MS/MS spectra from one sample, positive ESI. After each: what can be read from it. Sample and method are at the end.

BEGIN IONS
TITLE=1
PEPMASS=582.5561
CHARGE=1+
57.0700 2
72.0807 3
127.1116 5 C8H15O+
170.1537 9 C10H20NO+
184.1694 96 C11H22NO+
185.1727 5
200.1642 7 C11H22NO2+
382.3671 6 C24H48NO2+
564.5464 2
565.5300 3
582.5557 100 precursor
END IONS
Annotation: Tentative composition C35H72N3O3+. This scan alone may not settle the call. RT 8.8 min.

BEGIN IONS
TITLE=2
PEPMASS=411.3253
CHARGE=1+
57.0701 18 C4H9+
69.0699 100 C5H9+
81.0698 16 C6H9+
83.0855 29 C6H11+
93.0698 9 C7H9+
95.0854 19 C7H11+
107.0854 15 C8H11+
109.1011 16 C8H13+
119.0854 8 C9H11+
121.1011 11
125.1324 10 C9H17+
133.1011 9 C10H13+
135.0804 14 C9H11O+
135.1167 9 C10H15+
143.0854 11 C11H11+
145.1011 10 C11H13+
147.1166 10 C11H15+
159.1166 11 C12H15+
161.1324 9 C12H17+
170.1175 17
173.0959 12 C12H13O+
182.1175 69
191.1066 17 C12H15O2+
196.0966 11
213.1635 17 C16H21+
214.1072 98
217.1947 9 C16H25+
225.1636 12 C17H21+
231.1740 10 C16H23O+
267.1742 11 C19H23O+
269.1900 11 C19H25O+
353.2833 19 C25H37O+ (loss of C3H6O)
384.2899 8
393.3106 11
394.2735 27
411.3243 91 precursor
END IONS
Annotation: Ion formula C28H43O2+; adduct and structure open. This scan alone may not settle the call. RT 8.8 min.

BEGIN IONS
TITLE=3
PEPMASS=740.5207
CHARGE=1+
55.0545 3
67.0543 11 C5H7+
69.0699 6 C5H9+
79.0542 3
81.0698 15 C6H9+
83.0854 4 C6H11+
93.0698 4
95.0854 12 C7H11+
97.1011 2
107.0854 3
109.1011 6 C8H13+
121.1011 3
123.1167 4
133.1011 2
135.1168 2
263.2364 2
306.2787 100 C20H36NO+
307.2821 15
337.2731 19 C21H37O3+
338.2768 3
599.5024 17 C39H67O4+
600.5060 5
END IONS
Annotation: C41H75NO8P+; most likely C41H74NO8P as [M+H]+. No structure assigned. RT 8.7 min.
Candidates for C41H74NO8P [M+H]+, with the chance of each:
  LNAPE 18:2/N-18:2, CCCCCC=CCC=CCCCCCCCC(=O)NCCOP(=O)(O)OCC(O)COC(=O)CCCCCCCC=CCC=CCCCCC (30%)
  not listed (70%)

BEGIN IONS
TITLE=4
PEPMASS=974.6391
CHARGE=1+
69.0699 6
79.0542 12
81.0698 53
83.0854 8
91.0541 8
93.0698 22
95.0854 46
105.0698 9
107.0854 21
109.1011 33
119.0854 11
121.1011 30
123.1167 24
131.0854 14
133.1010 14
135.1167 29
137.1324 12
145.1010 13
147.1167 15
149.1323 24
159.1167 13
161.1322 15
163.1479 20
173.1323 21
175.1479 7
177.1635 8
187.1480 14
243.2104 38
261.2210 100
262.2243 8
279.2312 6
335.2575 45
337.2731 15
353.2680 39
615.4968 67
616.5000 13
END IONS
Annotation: Small ions: 173.1323 C13H17+, 163.1479 C12H19+, 161.1322 C12H17+, 159.1167 C12H15+, 149.1323 C11H17+, 147.1167 C11H15+, 145.1010 C11H13+, 137.1324 C10H17+, 135.1167 C10H15+, 133.1010 C10H13+, 131.0854 C10H11+, 123.1167 C9H15+, 119.0854 C9H11+, 109.1011 C8H13+, 107.0854 C8H11+, 105.0698 C8H9+, 95.0854 C7H11+, 93.0698 C7H9+, 91.0541 C7H7+, 83.0854 C6H11+, 81.0698 C6H9+, 79.0542 C6H7+, 69.0699 C5H9+. No confident formula. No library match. RT 9.0 min.

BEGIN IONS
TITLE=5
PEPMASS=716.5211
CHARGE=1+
57.0701 6 C4H9+
67.0543 2
69.0699 3
71.0855 4 C5H11+
81.0698 4 C6H9+
83.0854 3
85.1011 3
95.0854 5 C7H11+
109.1011 3
282.2787 23 C18H36NO+
283.2819 3
306.2786 100 C20H36NO+
307.2820 13
313.2731 40 C19H37O3+
314.2766 5
337.2729 6 C21H37O3+
END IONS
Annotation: [M+H]+ of C39H74NO8P; a weak lead is LNAPE 16:0/N-18:2, CCCCCC=CCC=CCCCCCCCC(=O)NCCOP(=O)(O)OCC(O)COC(=O)CCCCCCCCCCCCCCC or something close to it. RT 8.6 min.
Candidates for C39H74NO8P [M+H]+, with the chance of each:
  LNAPE 16:0/N-18:2, CCCCCC=CCC=CCCCCCCCC(=O)NCCOP(=O)(O)OCC(O)COC(=O)CCCCCCCCCCCCCCC (57%)
  CCCCCC=CCC=CCCCCCCCC(=O)NCCOP(=O)(O)OCC(COCCCCCCCCCCCCCC)OC(C)=O (8%)
  CCCCCC=CCC=CCCCCCCCC(=O)NCCOP(=O)(O)OCC(COCCCCCCCCCCC(C)C)OC(=O)CC (4%)
  not listed (31%)

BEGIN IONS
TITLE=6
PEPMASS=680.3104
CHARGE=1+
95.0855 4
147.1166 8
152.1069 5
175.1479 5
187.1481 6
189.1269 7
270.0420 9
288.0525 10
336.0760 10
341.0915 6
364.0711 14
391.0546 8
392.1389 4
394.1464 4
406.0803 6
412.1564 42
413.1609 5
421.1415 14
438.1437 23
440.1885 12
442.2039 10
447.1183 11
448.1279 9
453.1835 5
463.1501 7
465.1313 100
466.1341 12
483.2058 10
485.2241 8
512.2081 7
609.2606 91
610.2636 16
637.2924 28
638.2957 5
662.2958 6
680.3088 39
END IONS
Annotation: Small ions: 147.1166 C11H15+. No confident formula. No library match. RT 8.6 min.

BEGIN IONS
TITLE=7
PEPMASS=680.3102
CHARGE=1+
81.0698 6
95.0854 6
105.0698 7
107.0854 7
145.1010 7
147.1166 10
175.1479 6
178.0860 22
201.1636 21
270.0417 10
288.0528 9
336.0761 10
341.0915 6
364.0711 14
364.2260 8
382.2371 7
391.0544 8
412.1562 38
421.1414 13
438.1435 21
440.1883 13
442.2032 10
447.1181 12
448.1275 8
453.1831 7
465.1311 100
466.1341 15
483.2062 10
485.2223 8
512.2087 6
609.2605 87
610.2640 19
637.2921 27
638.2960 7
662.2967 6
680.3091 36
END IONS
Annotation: Small ions: 147.1166 C11H15+, 145.1010 C11H13+, 107.0854 C8H11+, 105.0698 C8H9+, 95.0854 C7H11+, 81.0698 C6H9+. No confident formula. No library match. RT 9.0 min.

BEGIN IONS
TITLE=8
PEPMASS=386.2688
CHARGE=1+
69.0699 6 C5H9+
81.0699 9 C6H9+
93.0698 6 C7H9+
95.0854 13 C7H11+
105.0699 6 C8H9+
107.0854 8 C8H11+
109.1011 7 C8H13+
119.0854 9 C9H11+
121.1011 8
131.0855 4 C10H11+
133.1010 4 C10H13+
135.1168 9 C10H15+
145.1011 7 C11H13+
147.1167 7 C11H15+
149.1324 6 C11H17+
159.1165 4 C12H15+
161.1324 4
170.1174 48 C9H16NO2+
173.1323 30 C13H17+
175.1481 12 C13H19+
182.1176 8 C10H16NO2+
187.1480 13 C14H19+
189.1637 7 C14H21+
191.1794 14 C14H23+
196.0966 12 C10H14NO3+
196.1332 26 C11H18NO2+
199.1480 9 C15H19+
201.1637 5 C15H21+
214.1072 100
215.1109 7
247.1674 5
311.1881 6
367.2631 4
368.2583 62 C24H34NO2+ (loss of H2O)
369.2616 10
386.2690 94 precursor
END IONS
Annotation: C24H36NO3+; most likely C24H35NO3 as [M+H]+. No structure assigned. RT 8.8 min.

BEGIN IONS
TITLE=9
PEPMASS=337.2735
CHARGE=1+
55.0545 17 C4H7+
57.0337 17 C3H5O+
57.0701 7 C4H9+
67.0543 38 C5H7+
69.0699 32 C5H9+
71.0855 5 C5H11+
79.0542 9 C6H7+
81.0698 51 C6H9+
83.0854 23 C6H11+
91.0541 7 C7H7+
93.0698 13 C7H9+
95.0854 46 C7H11+
97.0648 5 C6H9O+
97.1011 13 C7H13+
105.0698 6 C8H9+
107.0854 10 C8H11+
109.1011 22 C8H13+
111.0804 4 C7H11O+
111.1168 5 C8H15+
119.0855 7 C9H11+
121.1011 10
123.1167 11 C9H15+
133.1010 9 C10H13+
135.1167 7 C10H15+
137.1323 5 C10H17+
147.1168 7 C11H15+
149.1323 4 C11H17+
161.1324 5 C12H17+
229.9590 6
231.9545 17
240.9662 5
240.9913 5
297.0529 5
314.0712 4
315.0648 8
337.2733 100 precursor
END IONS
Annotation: Tentatively the lipid MG 18:2 (C21H38O4, [M+H-H2O]+). RT 8.7 min.

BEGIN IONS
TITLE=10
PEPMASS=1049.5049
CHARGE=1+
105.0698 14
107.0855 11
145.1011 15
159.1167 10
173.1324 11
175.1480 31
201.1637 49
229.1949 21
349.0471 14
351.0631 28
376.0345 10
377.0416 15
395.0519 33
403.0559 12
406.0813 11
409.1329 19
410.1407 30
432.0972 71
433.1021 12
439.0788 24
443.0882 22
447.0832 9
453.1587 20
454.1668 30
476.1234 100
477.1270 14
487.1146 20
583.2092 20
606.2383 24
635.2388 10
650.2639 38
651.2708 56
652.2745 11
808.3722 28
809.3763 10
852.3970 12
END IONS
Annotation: Small ions: 173.1324 C13H17+, 159.1167 C12H15+, 145.1011 C11H13+, 107.0855 C8H11+, 105.0698 C8H9+. No confident formula. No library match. RT 9.0 min.

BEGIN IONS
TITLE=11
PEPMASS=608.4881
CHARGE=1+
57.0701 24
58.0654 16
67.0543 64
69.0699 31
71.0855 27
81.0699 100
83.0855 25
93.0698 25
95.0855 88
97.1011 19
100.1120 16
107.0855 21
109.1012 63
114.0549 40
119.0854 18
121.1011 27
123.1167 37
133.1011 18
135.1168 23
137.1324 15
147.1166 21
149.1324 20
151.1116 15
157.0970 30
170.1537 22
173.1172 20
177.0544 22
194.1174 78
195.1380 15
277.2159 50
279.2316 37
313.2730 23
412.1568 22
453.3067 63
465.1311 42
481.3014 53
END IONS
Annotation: Tentative formulas, best first: C36H66NO6+, score 0.68. Assuming C36H66NO6+: assigned ions: 313.2730 C19H37O3+, 279.2316 C18H31O2+, 277.2159 C18H29O2+, 195.1380 C12H19O2+, 194.1174 C11H16NO2+, 177.0544 C10H9O3+, 173.1172 C9H17O3+, 170.1537 C10H20NO+, 151.1116 C10H15O+, 149.1324 C11H17+, 147.1166 C11H15+, 137.1324 C10H17+, 135.1168 C10H15+, 133.1011 C10H13+, 123.1167 C9H15+, 119.0854 C9H11+, 109.1012 C8H13+, 107.0855 C8H11+, 97.1011 C7H13+, 95.0855 C7H11+, 93.0698 C7H9+, 83.0855 C6H11+, 81.0699 C6H9+, 71.0855 C5H11+, 69.0699 C5H9+, 67.0543 C5H7+, 57.0701 C4H9+. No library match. RT 8.9 min.

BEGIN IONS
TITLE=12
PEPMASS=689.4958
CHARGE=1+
57.0701 1 C4H9+
67.0542 3 C5H7+
69.0700 4 C5H9+
81.0698 4 C6H9+
83.0854 2 C6H11+
93.0697 2 C7H9+
95.0855 4 C7H11+
97.1010 1 C7H13+
107.0855 2 C8H11+
109.1011 3 C8H13+
121.1012 2
123.1167 2 C9H15+
133.1012 1 C10H13+
135.1169 1 C10H15+
147.1168 1 C11H15+
149.1325 1 C11H17+
184.0733 2 C9H12O4+•
219.0650 4 C12H11O4+
243.0651 2 C14H11O4+
279.0859 3 C14H15O6+
306.2788 2
308.2949 1
309.1664 2 C15H26NaO5+
313.2737 1 C19H37O3+
337.2740 2 C21H37O3+
339.2881 2 C21H39O3+
340.2911 1
351.2138 14 C18H32NaO5+
352.2168 3
353.2290 12 C18H34NaO5+
354.2324 2
377.3222 2
407.2398 3 C21H36NaO6+
409.2553 10 C21H38NaO6+
410.2580 2
689.4944 100 precursor
END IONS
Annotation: Tentative composition C39H70NaO8+. Another ion of the same compound would help confirm this. RT 8.9 min.

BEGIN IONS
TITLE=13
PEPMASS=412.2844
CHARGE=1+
57.0701 5 C4H9+
69.0699 25 C5H9+
81.0699 7 C6H9+
83.0854 10 C6H11+
95.0855 9 C7H11+
97.0647 8 C6H9O+
107.0855 6 C8H11+
109.1011 9 C8H13+
119.0854 6 C9H11+
121.1011 5
143.0855 11 C11H11+
145.1011 6 C11H13+
147.1167 7 C11H15+
161.1324 6 C12H17+
170.1174 18 C9H16NO2+
173.0959 14 C12H13O+
175.1117 7 C12H15O+
182.1175 71 C10H16NO2+
183.1199 5
191.1066 23 C12H15O2+
196.0966 11 C10H14NO3+
196.1332 7 C11H18NO2+
201.1635 6 C15H21+
213.1636 16 C16H21+
214.1072 100
215.1106 7
217.1948 9 C16H25+
224.1645 7 C13H22NO2+
225.1637 11 C17H21+
231.1741 9 C16H23O+
269.1897 7 C19H25O+
384.2896 10 C25H38NO2+ (loss of CO)
393.3138 9
394.2736 28 C26H36NO2+ (loss of H2O)
395.2769 5
412.2835 57 precursor
END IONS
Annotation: C26H38NO3+; most likely C26H37NO3 as [M+H]+. No structure assigned. RT 8.6 min.

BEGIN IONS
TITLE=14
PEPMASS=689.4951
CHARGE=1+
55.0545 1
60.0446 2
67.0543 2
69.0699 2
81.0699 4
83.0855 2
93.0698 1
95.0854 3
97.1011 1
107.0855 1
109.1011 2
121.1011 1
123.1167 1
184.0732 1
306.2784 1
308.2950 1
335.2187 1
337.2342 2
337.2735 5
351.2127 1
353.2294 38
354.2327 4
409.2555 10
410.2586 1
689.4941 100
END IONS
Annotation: Small ions: 95.0854 C7H11+, 81.0699 C6H9+, 69.0699 C5H9+, 67.0543 C5H7+. Tentative formulas, best first: C39H70NaO8+, score 0.29. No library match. RT 8.5 min.

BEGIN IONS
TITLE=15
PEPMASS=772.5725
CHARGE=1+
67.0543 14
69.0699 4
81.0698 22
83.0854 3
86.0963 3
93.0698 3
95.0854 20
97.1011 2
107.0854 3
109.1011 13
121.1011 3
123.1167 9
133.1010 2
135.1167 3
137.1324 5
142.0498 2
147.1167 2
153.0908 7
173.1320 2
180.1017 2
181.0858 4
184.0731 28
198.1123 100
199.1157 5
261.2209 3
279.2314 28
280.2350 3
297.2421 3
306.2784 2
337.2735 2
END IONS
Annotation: Small ions: 123.1167 C9H15+, 109.1011 C8H13+, 95.0854 C7H11+, 81.0698 C6H9+, 67.0543 C5H7+. No confident formula. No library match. RT 8.6 min.

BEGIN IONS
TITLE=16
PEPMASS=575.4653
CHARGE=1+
55.0545 18 C4H7+
57.0702 23 C4H9+
67.0543 71 C5H7+
69.0699 31 C5H9+
71.0856 27 C5H11+
79.0542 19 C6H7+
81.0699 100 C6H9+
83.0855 34 C6H11+
85.1012 13 C6H13+
91.0542 12 C7H7+
93.0699 40 C7H9+
95.0855 93 C7H11+
97.1012 29 C7H13+
99.0804 16 C6H11O+
105.0699 16 C8H9+
107.0855 30 C8H11+
109.1012 59 C8H13+
119.0855 23 C9H11+
121.1011 35
123.1168 30 C9H15+
125.0961 18 C8H13O+
131.0855 11 C10H11+
133.1011 22 C10H13+
135.1168 26 C10H15+
137.1324 15 C10H17+
139.1118 14 C9H15O+
145.1012 11 C11H13+
147.1169 18 C11H15+
149.1325 18 C11H17+
161.1323 19 C12H17+
173.1321 11 C13H17+
189.1121 13 C9H17O4+
277.2162 43 C18H29O2+
279.2316 29 C18H31O2+
295.2264 20 C18H31O3+
557.4559 20 C36H61O4+ (loss of H2O)
END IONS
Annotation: Tentative composition C36H63O5+. RT 8.9 min.

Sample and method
Organism: Alternaria
Instrument: Q Exactive
Study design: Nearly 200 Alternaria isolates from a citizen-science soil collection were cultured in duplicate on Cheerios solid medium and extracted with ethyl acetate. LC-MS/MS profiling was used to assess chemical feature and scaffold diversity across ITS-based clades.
Run details: method: C18 reverse phase, positive ESI, Q Exactive; extract: ethyl acetate; time: 3 weeks; material: fungal culture extract
Project: Chemical and Genetic Fungal Diversity
Tags: LCMS, ALTERNARIA
MassIVE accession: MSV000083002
